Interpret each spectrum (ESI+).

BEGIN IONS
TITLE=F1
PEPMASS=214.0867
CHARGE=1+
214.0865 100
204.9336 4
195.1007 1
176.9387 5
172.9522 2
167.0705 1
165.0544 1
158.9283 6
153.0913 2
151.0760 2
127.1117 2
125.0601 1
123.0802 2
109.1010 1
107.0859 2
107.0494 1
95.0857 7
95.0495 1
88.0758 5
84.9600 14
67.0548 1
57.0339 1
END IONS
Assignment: Low-mass fragments fit 88.0758 C4H10NO+, 67.0548 C5H7+. Eluted at 1.3 min.

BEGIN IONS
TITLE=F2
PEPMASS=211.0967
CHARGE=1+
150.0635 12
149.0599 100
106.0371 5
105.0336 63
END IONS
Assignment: Tentatively 2-(2-Hydroxyethoxy)ethyl benzoate, O=C(OCCOCCO)c1ccccc1 or a related isomer (C11H14O4, [M+H]+). Eluted at 1.3 min.
Ranked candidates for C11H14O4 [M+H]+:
  44% 2-(2-Hydroxyethoxy)ethyl benzoate, O=C(OCCOCCO)c1ccccc1
  56% other
Assigned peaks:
  m/z 105.0336 C7H5O+ (C4H10O3 lost)
  m/z 149.0599 C9H9O2+ (C2H6O2 lost)

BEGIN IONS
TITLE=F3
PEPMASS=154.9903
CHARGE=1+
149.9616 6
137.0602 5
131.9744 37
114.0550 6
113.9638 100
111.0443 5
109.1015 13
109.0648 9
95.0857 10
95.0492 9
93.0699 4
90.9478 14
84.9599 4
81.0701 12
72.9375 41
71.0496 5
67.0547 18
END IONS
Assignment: Reads as iron adduct ion (FeC4H7N2O+). Eluted at 1.3 min.

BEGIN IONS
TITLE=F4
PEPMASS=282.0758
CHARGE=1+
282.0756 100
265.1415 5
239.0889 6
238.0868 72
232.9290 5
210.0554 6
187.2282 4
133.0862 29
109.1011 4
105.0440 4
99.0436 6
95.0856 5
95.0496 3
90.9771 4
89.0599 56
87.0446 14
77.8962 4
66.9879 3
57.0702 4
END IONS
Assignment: Best ion formula, uncertain: C16H12NO4+. Eluted at 1.3 min.

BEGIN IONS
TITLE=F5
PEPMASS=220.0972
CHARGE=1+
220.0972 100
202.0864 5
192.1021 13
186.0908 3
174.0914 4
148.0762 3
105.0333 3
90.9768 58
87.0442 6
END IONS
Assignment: Best ion formula, uncertain: C12H14NO3+. This scan alone may not settle the call. Eluted at 1.3 min.

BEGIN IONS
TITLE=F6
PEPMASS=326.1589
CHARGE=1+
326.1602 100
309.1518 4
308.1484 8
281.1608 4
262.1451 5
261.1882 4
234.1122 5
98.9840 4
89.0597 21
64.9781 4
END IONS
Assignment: C16H24NO6+; most likely C16H23NO6 as [M+H]+. No structure assigned. This scan alone may not settle the call. Eluted at 1.3 min.
Assigned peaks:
  m/z 89.0597 C4H9O2+
  m/z 234.1122 C13H16NO3+ (C3H8O3 lost)
  m/z 262.1451 C15H20NO3+ (CH2O2 + H2O lost)
  m/z 281.1608 C15H23NO4+•
  m/z 308.1484 C16H22NO5+ (H2O lost)
  m/z 326.1602 C16H24NO6+ precursor

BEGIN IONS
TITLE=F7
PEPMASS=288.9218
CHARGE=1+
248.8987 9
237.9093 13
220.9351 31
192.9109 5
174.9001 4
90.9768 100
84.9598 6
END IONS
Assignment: Likely inorganic or metal-containing ion. Eluted at 1.4 min.

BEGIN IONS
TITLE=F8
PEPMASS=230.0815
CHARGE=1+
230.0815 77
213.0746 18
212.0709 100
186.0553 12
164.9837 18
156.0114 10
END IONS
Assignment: Best ion formula, uncertain: C13H12NO3+. Eluted at 1.4 min.
Assigned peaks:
  m/z 186.0553 C11H8NO2+ (C2H4O lost)
  m/z 212.0709 C13H10NO2+ (H2O lost)
  m/z 230.0815 C13H12NO3+ precursor

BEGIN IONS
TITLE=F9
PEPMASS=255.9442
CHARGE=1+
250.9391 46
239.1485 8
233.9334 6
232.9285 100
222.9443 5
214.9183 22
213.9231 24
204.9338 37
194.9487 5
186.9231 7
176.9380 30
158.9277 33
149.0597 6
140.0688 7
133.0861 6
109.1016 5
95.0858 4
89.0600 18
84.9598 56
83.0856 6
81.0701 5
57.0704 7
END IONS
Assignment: Likely inorganic or metal-containing ion. Eluted at 1.4 min.

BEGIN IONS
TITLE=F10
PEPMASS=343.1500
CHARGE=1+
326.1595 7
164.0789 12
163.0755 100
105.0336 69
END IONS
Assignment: Candidate ion formulas, none certain: C15H23N2O7+ (75% of fragment height). Eluted at 1.4 min.

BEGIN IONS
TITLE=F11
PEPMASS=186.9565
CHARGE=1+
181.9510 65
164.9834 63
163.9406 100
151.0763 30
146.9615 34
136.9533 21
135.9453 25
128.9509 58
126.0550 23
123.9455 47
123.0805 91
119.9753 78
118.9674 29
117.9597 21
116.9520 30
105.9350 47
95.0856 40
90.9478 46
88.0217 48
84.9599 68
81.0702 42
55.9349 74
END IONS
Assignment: Likely inorganic or metal-containing ion. Eluted at 1.4 min.

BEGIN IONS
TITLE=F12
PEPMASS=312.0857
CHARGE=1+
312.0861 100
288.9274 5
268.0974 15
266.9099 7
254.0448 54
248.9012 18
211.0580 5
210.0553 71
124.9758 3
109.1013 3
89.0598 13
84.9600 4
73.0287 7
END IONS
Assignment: Low-mass fragments fit 89.0598 C4H9O2+, 73.0287 C3H5O2+. Often a marker: 89.0598 (polyethylene glycol unit); isomers are possible. Candidate ion formulas, none certain: C17H14NO5+ (65% of fragment height). Eluted at 1.4 min.

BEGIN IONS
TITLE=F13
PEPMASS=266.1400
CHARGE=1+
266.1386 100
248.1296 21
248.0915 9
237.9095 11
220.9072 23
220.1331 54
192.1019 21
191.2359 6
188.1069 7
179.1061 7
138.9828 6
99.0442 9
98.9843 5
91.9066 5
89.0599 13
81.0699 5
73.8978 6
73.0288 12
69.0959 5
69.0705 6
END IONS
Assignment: Best ion formula, uncertain: C14H20NO4+. Eluted at 1.5 min.
Assigned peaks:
  m/z 69.0705 C5H9+ (C9H11NO4 lost)
  m/z 73.0288 C3H5O2+ (C11H15NO2 lost)
  m/z 81.0699 C6H9+ (C8H11NO4 lost)
  m/z 99.0442 C5H7O2+ (C9H13NO2 lost)
  m/z 179.1061 C11H15O2+ (C3H5NO2 lost)
  m/z 188.1069 C12H14NO+ (C2H6O3 lost)
  m/z 192.1019 C11H14NO2+ (C3H6O2 lost)
  m/z 220.1331 C13H18NO2+ (CH2O2 lost)
  m/z 248.1296 C14H18NO3+ (H2O lost)
  m/z 266.1386 C14H20NO4+ precursor

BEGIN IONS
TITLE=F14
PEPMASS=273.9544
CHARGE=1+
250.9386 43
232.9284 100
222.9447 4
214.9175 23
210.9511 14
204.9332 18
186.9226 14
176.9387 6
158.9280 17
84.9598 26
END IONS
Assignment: Likely inorganic or metal-containing ion. Eluted at 1.5 min.

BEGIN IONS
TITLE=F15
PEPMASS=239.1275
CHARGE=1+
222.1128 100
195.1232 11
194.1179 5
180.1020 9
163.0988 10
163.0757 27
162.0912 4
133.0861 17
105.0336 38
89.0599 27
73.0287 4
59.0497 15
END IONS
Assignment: C13H19O4+; most likely C13H18O4 as [M+H]+. No structure assigned. Eluted at 1.5 min.
Assigned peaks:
  m/z 59.0497 C3H7O+ (C10H12O3 lost)
  m/z 73.0287 C3H5O2+ (C10H14O2 lost)
  m/z 89.0599 C4H9O2+ (C9H10O2 lost)
  m/z 105.0336 C7H5O+ (C6H14O3 lost)
  m/z 133.0861 C6H13O3+ (C7H6O lost)
  m/z 163.0757 C10H11O2+ (C3H8O2 lost)

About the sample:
Organism: Homo sapiens
MS platform: Q Exactive
Study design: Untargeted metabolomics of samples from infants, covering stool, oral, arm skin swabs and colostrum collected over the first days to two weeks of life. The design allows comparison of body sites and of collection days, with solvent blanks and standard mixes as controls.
Extract: ethanol-water (9:1)
Method: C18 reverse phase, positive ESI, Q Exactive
Run type: standard
MassIVE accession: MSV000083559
